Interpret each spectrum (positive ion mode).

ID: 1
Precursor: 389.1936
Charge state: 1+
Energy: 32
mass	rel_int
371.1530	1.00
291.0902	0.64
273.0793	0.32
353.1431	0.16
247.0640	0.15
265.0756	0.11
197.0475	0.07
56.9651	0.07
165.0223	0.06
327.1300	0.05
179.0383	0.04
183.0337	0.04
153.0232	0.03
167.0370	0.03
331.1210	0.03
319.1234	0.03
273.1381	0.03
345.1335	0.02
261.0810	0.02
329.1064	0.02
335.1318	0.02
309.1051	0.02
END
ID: Tentative composition C20H30NaO6+. This ion alone may not settle the call. The spectrum may be mixed. Retention 10.5 min.

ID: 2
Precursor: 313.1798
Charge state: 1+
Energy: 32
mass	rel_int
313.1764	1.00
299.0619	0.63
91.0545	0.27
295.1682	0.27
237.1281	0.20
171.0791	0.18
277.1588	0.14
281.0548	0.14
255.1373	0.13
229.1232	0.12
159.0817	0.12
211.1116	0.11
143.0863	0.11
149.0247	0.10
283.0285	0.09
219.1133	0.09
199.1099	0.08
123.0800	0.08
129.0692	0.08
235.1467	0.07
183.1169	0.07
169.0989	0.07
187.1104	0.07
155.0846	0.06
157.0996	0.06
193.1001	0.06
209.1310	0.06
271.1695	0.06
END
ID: Precursor loses 2 H2O to 277.1588. Low-mass fragments fit 91.0545 C7H7+. Possible markers: 91.0545 (benzyl or tropylium). Retention 10.5 min.

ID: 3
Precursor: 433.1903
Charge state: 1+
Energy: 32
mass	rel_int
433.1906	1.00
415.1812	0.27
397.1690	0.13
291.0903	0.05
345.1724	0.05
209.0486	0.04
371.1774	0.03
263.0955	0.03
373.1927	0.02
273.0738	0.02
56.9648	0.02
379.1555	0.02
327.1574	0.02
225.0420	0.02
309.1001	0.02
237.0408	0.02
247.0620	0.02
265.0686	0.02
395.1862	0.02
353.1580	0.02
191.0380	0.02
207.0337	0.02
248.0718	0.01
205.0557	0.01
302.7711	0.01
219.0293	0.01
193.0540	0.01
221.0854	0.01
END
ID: Precursor loses 2 H2O to 397.1690. Tentative formulas, best first: C21H29N4O4S+ (72% of fragment height). Retention 10.5 min.

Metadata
Mass spectrometer: Thermo Q Exactive HF-X Orbitrap
Run type: pooled QC
This injection: chromatography: Reversed phase; Acquity UPLC HSS T3 C18 (100 x 2.1mm, 1.8um); material: Seminal plasma
Title: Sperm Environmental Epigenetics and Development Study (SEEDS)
